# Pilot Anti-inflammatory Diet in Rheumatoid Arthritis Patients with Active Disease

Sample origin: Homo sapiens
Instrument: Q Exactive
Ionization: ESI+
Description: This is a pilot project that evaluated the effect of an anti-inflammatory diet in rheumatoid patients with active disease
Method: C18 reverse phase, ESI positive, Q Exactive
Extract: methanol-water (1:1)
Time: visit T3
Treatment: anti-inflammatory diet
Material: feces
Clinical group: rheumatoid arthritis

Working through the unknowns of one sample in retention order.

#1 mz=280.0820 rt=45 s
**above 30% of base peak** 72.0816 141.0915 262.0728 280.0817 [precursor]
**10-30%** 84.0815 [C5H10N+] 86.0972 95.0861 [C7H11+] 123.0808 [C8H11O+] 130.0656 [C9H8N+] 146.0608 [C9H8NO+] 152.0345 [C7H6NO3+] 153.0424 [C7H7NO3+•] 174.0550 [C10H8NO2+] 175.0877 188.0711 [C11H10NO2+ loss of C2H4O4] 190.0507 [C10H8NO3+ loss of C3H6O3] 200.0709 [C12H10NO2+ loss of CH4O4] 216.0660 [C12H10NO3+ loss of CH2O2 + H2O] 221.0931 234.0768 [C12H12NO4+ loss of CH2O2] 244.0604 [C13H10NO4+ loss of 2 H2O] 246.0764
Best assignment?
Ion formula probably C13H14NO6+.

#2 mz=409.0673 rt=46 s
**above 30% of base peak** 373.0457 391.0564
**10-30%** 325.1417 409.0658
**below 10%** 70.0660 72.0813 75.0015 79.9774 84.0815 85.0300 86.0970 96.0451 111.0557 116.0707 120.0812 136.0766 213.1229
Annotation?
Mass differences fit H2O to 391.0564. Low-mass fragments fit 120.0812 C8H10N+, 96.0451 C5H6NO+, 86.0970 C5H12N+. Candidate ion formulas, none certain: C20H13N2O8+ (score 0.60, explains 73%); C21H17N2O3S2+ (score 0.34, explains 76%). Top candidate: [M+H]+ of C20H12N2O8.

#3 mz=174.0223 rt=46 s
**above 30% of base peak** 156.0115 [C6H6NO2S+ loss of H2O] 174.0221 [precursor]
**10-30%** 156.1384
**below 10%** 62.9908 72.0815 73.0848 84.0814 85.0291 86.0064 111.9853 114.0919 118.0648 128.0166 [C5H6NOS+ loss of CH2O2] 128.0706 129.9960 [C4H4NO2S+ loss of C2H4O] 132.0115 146.0603 157.1421
What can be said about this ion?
[M+H]+ of C6H7NO3S; best candidate, uncertain: 2-(1-hydroxyethyl)-1,3-thiazole-4-carboxylic acid, CC(O)c1nc(C(=O)O)cs1. Likely class: Azoles.
Ranked candidates for C6H7NO3S [M+H]+: 2-(1-hydroxyethyl)-1,3-thiazole-4-carboxylic acid, CC(O)c1nc(C(=O)O)cs1, p=0.66 | none of these, p=0.34

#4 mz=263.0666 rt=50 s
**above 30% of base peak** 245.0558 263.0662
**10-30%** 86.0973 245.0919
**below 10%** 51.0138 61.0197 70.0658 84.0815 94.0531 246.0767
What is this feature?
Mass differences fit H2O to 245.0558. Low-mass fragments fit 84.0815 C5H10N+.

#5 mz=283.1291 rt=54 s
**above 30% of base peak** 84.0451 [C4H6NO+] 130.0503 [C5H8NO3+] 154.0501 [C7H8NO3+] 166.0500 [C8H8NO3+]
**10-30%** 84.0813 [C5H10N+] 102.0918 [C5H12NO+] 136.0397 [C7H6NO2+] 138.0551 [C7H8NO2+] 283.1276 [precursor]
**below 10%** 70.0658 [C4H8N+] 100.0538 172.0692 214.0268 266.0658
Which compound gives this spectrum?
Ion formula probably C13H19N2O5+.

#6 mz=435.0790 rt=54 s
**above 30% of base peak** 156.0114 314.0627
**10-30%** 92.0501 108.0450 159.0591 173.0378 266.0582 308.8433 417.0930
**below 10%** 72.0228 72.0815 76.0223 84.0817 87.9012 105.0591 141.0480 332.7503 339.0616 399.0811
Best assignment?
Low-mass fragments fit 108.0450 C6H6NO+, 92.0501 C6H6N+, 72.0815 C4H10N+.

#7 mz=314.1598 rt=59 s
**above 30% of base peak** 85.0290 [C4H5O2+] 110.0719 314.1612 [precursor]
**10-30%** 70.0661 [C4H8N+] 84.0816 [C5H10N+] 135.0448 [C8H7O2+] 156.0765 209.0818 [C11H13O4+] 268.2030
**below 10%** 60.0817 [C3H10N+] 79.0551 [C6H7+] 86.0971 [C5H12N+] 95.0613 107.0501 [C7H7O+] 112.0875 125.0605 [C7H9O2+] 153.0553 [C8H9O3+] 156.0121 230.0456 255.0866 [C12H15O6+ loss of C3H9N] 269.1860 296.0734
Best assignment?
Ion C15H24NO6+, likely [M+H]+ of C15H23NO6; structure open. Likely class: Fatty Acyls.

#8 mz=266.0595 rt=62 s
**above 30% of base peak** 95.0610 [C5H7N2+] 172.0065 [C6H6NO3S+ loss of C5H6N2] 266.0598 [precursor]
**10-30%** 108.0449 [C6H6NO+] 109.0527 [C6H7NO+•] 124.0395 [C6H6NO2+] 181.0342 200.0821 [C11H10N3O+ loss of H2O2S]
**below 10%** 70.0294 [C3H4NO+] 72.0816 80.0501 84.0811 86.0970 94.0532 126.0551 156.0116 157.0071 [C5H5N2O2S+] 183.0556 [C11H7N2O+ loss of H5NO2S] 185.0719 207.0649 218.0414 249.0971
What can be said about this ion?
Tentatively 3-amino-4-hydroxy-N-pyridin-2-ylbenzenesulfonamide, Nc1cc(S(=O)(=O)Nc2ccccn2)ccc1O or a related isomer (C11H11N3O3S, [M+H]+).
Ranked candidates for C11H11N3O3S [M+H]+: 4-amino-3-hydroxy-N-pyridin-2-ylbenzenesulfonamide, Nc1ccc(S(=O)(=O)Nc2ccccn2)cc1O, p=0.30 | 3-amino-4-hydroxy-N-pyridin-2-ylbenzenesulfonamide, Nc1cc(S(=O)(=O)Nc2ccccn2)ccc1O, p=0.29 | none of these, p=0.41

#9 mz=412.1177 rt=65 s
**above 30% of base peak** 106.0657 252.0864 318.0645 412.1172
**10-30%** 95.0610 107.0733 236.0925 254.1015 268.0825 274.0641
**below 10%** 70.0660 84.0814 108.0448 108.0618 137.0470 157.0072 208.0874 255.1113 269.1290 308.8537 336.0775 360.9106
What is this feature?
Candidate ion formulas, none certain: C17H22N3O7S+ (score 0.62, explains 79%). Top candidate: [M+H]+ of C17H21N3O7S. Assuming C17H22N3O7S+: fragments: 318.0645 C12H16NO7S+, 274.0641 C13H12N3O2S+, 269.1290 C16H17N2O2+, 268.0825 C12H14NO6+, 252.0864 C12H14NO5+, 236.0925 C12H14NO4+, 208.0874 C13H10N3+, 157.0072 C5H5N2O2S+, 108.0448 C6H6NO+, 106.0657 C7H8N+, 95.0610 C5H7N2+, 84.0814 C5H10N+, 70.0660 C4H8N+.

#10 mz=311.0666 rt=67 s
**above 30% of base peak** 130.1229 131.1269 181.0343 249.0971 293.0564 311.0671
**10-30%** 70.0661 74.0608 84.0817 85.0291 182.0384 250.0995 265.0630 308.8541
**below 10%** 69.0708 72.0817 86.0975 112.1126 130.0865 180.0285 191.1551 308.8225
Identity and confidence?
Ion formula probably C16H11N2O5+. Another ion of the same compound would help confirm this.

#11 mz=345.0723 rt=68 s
**above 30% of base peak** 309.0509 [C16H9N2O5+ loss of 2 H2O] 327.0614 [C16H11N2O6+ loss of H2O]
**10-30%** 291.0403 345.0712 [precursor]
**below 10%** 70.0660 72.0813 72.8889 84.0814 86.0971 116.0710 123.9667 136.0761 167.0545 263.0453 308.8247 308.8561
Annotation?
Ion formula probably C16H13N2O7+.

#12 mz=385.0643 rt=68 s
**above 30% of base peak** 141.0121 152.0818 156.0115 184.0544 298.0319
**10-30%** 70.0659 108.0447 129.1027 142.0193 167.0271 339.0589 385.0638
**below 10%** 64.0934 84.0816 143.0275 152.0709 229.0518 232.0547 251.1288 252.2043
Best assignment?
Mass differences fit CH2O2 to 339.0589. Low-mass fragments fit 152.0818 C7H10N3O+, 152.0709 C8H10NO2+, 129.1027 C6H13N2O+, 108.0447 C6H6NO+, 84.0816 C5H10N+, 70.0659 C4H8N+. Candidate ion formulas, none certain: C14H17N4O5S2+ (score 0.17, explains 91%).

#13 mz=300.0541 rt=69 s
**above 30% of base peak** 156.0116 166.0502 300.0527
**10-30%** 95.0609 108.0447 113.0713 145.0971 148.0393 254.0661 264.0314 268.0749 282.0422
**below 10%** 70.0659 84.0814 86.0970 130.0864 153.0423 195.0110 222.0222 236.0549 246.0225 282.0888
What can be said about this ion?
Low-mass fragments fit 108.0447 C6H6NO+, 95.0609 C5H7N2+, 86.0970 C5H12N+, 84.0814 C5H10N+, 70.0659 C4H8N+. Candidate ion formulas, none certain: C12H14NO6S+ (score 0.20, explains 63%).

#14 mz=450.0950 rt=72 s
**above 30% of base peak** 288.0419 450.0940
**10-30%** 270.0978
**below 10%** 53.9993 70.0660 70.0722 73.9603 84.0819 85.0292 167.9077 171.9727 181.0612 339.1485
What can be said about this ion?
Mass differences fit C6H10O5 to 288.0419. Low-mass fragments fit 85.0292 C4H5O2+.

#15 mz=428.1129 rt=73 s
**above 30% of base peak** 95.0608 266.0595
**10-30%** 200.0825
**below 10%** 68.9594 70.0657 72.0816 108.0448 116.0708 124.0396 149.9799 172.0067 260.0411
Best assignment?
Mass differences fit C6H10O5 to 266.0595. Low-mass fragments fit 124.0396 C6H6NO2+, 116.0708 C5H10NO2+, 108.0448 C6H6NO+, 95.0608 C5H7N2+, 70.0657 C4H8N+. Candidate ion formulas, none certain: C17H22N3O8S+ (score 0.44, explains 89%).

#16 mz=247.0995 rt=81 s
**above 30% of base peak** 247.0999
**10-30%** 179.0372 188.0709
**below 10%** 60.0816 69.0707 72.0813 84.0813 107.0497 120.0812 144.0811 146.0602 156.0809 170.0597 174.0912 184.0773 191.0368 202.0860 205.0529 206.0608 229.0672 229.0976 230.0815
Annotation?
Reads as calcium adduct ion (CaC11H17N3O+).

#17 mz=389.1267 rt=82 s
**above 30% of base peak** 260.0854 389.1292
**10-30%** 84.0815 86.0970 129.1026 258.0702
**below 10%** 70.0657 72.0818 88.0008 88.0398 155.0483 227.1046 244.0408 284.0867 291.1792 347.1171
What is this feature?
Mass differences fit C5H7NO3 to 260.0854. Low-mass fragments fit 129.1026 C6H13N2O+, 88.0398 C3H6NO2+, 86.0970 C5H12N+, 84.0815 C5H10N+, 70.0657 C4H8N+.

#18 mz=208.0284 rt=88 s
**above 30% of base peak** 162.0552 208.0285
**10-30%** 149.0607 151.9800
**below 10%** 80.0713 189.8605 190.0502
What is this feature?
Reads as calcium adduct ion (CaC8H10NO3+).

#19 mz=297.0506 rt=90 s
**above 30% of base peak** 279.0398 297.0509 [precursor]
**10-30%** 251.0447
**below 10%** 52.0333 84.0814 86.0970 120.0810 175.0873 223.0506 [C13H7N2O2+ loss of C2H2O3] 235.0503 251.8482 281.3502
Identity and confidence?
Ion formula probably C15H9N2O5+. Another ion of the same compound would help confirm this.

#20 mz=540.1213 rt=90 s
**above 30% of base peak** 156.0114 [C6H6NO2S+]
**10-30%** 92.0501 [C6H6N+] 108.0448 [C6H6NO+] 188.0348 214.0638 [C13H10O3+•] 247.0722 419.1029 [C18H19N4O6S+]
**below 10%** 68.0432 109.8633 187.0511 [C10H7N2O2+] 266.0601
Annotation?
Ion C21H26N5O8S2+, likely [M+H]+ of C21H25N5O8S2; structure open.

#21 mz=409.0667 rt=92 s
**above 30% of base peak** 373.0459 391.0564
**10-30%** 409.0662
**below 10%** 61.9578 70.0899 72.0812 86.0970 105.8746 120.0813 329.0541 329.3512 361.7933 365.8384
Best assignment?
Mass differences fit H2O to 391.0564, 2 H2O to 373.0459. Low-mass fragments fit 120.0813 C8H10N+. Candidate ion formulas, none certain: C20H13N2O8+ (score 0.83, explains 71%). Top candidate: [M+H]+ of C20H12N2O8.

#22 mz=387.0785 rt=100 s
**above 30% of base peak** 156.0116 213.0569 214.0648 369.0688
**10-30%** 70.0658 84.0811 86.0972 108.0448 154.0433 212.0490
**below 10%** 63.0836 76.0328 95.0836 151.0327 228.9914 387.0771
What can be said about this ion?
Mass differences fit H2O to 369.0688. Low-mass fragments fit 108.0448 C6H6NO+, 86.0972 C5H12N+, 84.0811 C5H10N+, 70.0658 C4H8N+.
